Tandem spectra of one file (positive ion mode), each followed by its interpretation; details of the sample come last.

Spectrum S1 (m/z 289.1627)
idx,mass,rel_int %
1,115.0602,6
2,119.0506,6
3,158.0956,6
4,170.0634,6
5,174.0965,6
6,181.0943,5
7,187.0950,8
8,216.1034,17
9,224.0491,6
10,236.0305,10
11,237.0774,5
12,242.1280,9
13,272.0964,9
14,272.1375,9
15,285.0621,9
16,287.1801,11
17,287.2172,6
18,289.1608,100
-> Neutral losses: NH3 to 272.1375. Retention time: 2.8 min.

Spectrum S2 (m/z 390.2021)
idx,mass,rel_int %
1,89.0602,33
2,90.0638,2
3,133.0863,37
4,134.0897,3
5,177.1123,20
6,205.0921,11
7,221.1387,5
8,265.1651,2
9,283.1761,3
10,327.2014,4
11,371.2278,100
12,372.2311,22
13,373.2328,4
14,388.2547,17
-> By mass alone: 133.0863 C6H13O3+, 89.0602 C4H9O2+. Possible markers: 133.0863 (polyethylene glycol unit), 89.0602 (polyethylene glycol unit). Retention time: 2.7 min.

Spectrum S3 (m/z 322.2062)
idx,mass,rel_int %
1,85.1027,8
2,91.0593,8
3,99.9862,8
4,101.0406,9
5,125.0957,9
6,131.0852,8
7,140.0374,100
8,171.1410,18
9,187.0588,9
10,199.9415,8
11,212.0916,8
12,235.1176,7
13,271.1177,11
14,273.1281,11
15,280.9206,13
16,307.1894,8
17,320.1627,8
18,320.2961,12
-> C15H32NO4S+; most likely C15H31NO4S as [M+H]+. No structure assigned. A better scan would help confirm this. Estimated probability 0.71. Retention time: 4.7 min.
Peaks: 99.9862 C3H2NOS+ | 125.0957 C8H13O+ | 131.0852 C10H11+ | 140.0374 C3H10NO3S+
Chance of each structure for C15H31NO4S [M+H]+: 2-[dodecanoyl(methyl)amino]ethanesulfonic acid, CCCCCCCCCCCC(=O)N(C)CCS(=O)(=O)O 14% | 3-(dodecanoylamino)propane-1-sulfonic acid, CCCCCCCCCCCC(=O)NCCCS(=O)(=O)O 6% | other 80%

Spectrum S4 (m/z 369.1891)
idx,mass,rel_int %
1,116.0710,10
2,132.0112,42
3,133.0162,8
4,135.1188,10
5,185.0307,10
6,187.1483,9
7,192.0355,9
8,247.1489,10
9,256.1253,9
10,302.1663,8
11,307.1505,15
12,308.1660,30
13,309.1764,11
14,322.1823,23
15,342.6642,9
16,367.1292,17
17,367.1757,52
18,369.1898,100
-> By mass alone: 116.0710 C5H10NO2+. Retention time: 4.6 min.

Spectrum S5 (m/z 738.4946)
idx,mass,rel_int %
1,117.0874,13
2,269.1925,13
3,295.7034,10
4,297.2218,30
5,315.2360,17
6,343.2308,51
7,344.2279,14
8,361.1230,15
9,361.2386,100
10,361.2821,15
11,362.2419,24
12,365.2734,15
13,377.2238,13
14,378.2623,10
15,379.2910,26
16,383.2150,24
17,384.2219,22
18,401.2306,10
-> Tentative composition C44H68NO8+. This ion alone may not settle the call. Estimated probability 0.74. Retention time: 4.8 min.
Peaks: 297.2218 C21H29O+ | 343.2308 C25H29N+• | 361.1230 C26H17O2+ | 361.2386 C22H33O4+ | 365.2734 C25H35NO+•

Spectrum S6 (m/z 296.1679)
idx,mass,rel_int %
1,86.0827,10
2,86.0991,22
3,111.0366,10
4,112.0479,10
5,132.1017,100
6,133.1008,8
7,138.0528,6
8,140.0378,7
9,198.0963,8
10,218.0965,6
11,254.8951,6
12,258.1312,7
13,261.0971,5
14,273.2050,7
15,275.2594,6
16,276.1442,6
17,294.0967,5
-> Ranked ion formulas (unconfirmed): C16H26NO2S+ 0.10. Retention time: 0.6 min.

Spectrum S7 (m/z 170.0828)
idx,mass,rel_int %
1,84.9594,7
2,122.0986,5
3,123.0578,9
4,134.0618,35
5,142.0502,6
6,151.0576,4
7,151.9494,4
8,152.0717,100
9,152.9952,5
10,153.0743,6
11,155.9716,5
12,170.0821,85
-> Neutral losses: H2O to 152.0717, 2 H2O to 134.0618. By mass alone: 142.0502 C6H8NO3+. Retention time: 0.6 min.

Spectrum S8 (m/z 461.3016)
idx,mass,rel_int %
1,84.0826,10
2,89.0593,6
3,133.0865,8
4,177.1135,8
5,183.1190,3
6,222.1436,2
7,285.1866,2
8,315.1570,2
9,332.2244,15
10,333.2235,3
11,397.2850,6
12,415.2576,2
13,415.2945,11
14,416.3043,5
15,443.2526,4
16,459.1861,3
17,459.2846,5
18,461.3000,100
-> Tentative composition C26H41N2O5+. Retention time: 3.1 min.

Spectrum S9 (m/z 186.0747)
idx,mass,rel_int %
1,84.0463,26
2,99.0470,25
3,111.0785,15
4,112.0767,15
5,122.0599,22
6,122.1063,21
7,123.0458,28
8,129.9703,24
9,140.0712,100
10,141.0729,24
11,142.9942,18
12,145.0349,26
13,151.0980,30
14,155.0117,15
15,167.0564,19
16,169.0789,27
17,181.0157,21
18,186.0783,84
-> Neutral losses: CH2O2 + H2O to 122.0599. By mass alone: 140.0712 C7H10NO2+, 122.0599 C7H8NO+. Retention time: 0.8 min.

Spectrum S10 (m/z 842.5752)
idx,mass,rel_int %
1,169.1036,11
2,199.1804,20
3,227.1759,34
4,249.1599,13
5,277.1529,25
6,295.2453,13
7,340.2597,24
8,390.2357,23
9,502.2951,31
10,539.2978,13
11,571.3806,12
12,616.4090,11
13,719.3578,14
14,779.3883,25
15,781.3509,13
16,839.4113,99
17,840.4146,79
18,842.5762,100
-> Composition C45H76N7O8+; not identified further. A better scan would help confirm this. Retention time: 6.0 min.

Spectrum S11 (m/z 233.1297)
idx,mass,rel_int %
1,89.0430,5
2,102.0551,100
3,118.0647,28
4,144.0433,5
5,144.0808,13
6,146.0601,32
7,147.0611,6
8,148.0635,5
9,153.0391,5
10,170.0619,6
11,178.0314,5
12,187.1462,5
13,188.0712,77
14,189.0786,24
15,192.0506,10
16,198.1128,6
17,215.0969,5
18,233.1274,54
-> Neutral losses: C2H7N to 188.0712. By mass alone: 144.0808 C10H10N+, 102.0551 C4H8NO2+. Retention time: 2.4 min.

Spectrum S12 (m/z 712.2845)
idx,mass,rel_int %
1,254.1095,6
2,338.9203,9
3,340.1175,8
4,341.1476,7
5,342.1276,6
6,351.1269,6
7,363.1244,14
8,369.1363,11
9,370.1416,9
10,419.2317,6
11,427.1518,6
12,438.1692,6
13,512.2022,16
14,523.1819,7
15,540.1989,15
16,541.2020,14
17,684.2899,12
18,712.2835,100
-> Neutral losses: CO to 684.2899. Ranked ion formulas (unconfirmed): C37H43N3NaO10+ 0.60. Top candidate: [M+Na]+ of C37H43N3O10. Assuming C37H43N3NaO10+: assigned ions: 684.2899 C36H43N3NaO9+, 541.2020 C36H29O5+, 540.1989 C27H30N3O9+, 512.2022 C24H31N3NaO8+, 438.1692 C26H25NNaO4+, 419.2317 C24H32N2NaO3+, 363.1244 C22H19O5+, 351.1269 C12H24NaO10+, 341.1476 C17H22N2NaO4+, 340.1175 C17H19NNaO5+. Retention time: 2.4 min.

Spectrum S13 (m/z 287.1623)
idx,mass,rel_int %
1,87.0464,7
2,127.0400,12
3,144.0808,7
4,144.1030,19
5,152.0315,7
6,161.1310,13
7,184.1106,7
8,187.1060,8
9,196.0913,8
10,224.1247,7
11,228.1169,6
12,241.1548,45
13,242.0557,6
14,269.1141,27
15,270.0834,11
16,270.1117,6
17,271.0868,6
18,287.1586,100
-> Not annotated. Retention time: 1.3 min.

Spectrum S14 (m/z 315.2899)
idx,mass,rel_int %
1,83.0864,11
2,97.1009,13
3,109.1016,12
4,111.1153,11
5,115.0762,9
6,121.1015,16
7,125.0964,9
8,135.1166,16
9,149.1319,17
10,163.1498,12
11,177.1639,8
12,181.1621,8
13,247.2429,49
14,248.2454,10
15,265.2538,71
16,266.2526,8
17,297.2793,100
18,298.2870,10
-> [M+H]+ of C19H38O3; a weak lead is methyl 11-hydroxyoctadecanoate, CCCCCCCC(O)CCCCCCCCCC(=O)OC or something close to it. Class: Fatty Acyls. Estimated probability 0.52. Retention time: 7.4 min.
Peaks: 83.0864 C6H11+ | 97.1009 C7H13+ | 109.1016 C8H13+ | 115.0762 C6H11O2+ | 121.1015 C9H13+ | 125.0964 C8H13O+ | 135.1166 C10H15+ | 149.1319 C11H17+ | 247.2429 C18H31+ | 265.2538 C18H33O+ | 297.2793 C19H37O2+
Chance of each structure for C19H38O3 [M+H]+: methyl 10-hydroxyoctadecanoate, CCCCCCCCC(O)CCCCCCCCC(=O)OC 15% | methyl 11-hydroxyoctadecanoate, CCCCCCCC(O)CCCCCCCCCC(=O)OC 11% | Methyl 12-hydroxyoctadecanoate, CCCCCCC(O)CCCCCCCCCCC(=O)OC 9% | methyl 13-hydroxyoctadecanoate, CCCCCC(O)CCCCCCCCCCCC(=O)OC 9% | methyl (9R)-9-hydroxyoctadecanoate, CCCCCCCCCC(O)CCCCCCCC(=O)OC 9% | other 47%

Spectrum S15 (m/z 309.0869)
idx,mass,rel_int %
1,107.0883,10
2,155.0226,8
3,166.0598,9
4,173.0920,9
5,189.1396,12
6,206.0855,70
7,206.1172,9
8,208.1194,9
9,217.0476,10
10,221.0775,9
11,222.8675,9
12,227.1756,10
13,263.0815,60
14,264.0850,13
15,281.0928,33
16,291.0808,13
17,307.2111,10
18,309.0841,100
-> Neutral losses: CO to 281.0928, CH2O2 to 263.0815. By mass alone: 173.0920 C7H13N2O3+. Retention time: 3.8 min.

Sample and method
Species: Homo sapiens
Mass spectrometer: maXis
Study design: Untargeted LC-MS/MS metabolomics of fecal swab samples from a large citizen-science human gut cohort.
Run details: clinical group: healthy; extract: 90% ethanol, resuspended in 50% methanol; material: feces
Dataset: AmericanGut3K dataset
Tags: Fecal
MassIVE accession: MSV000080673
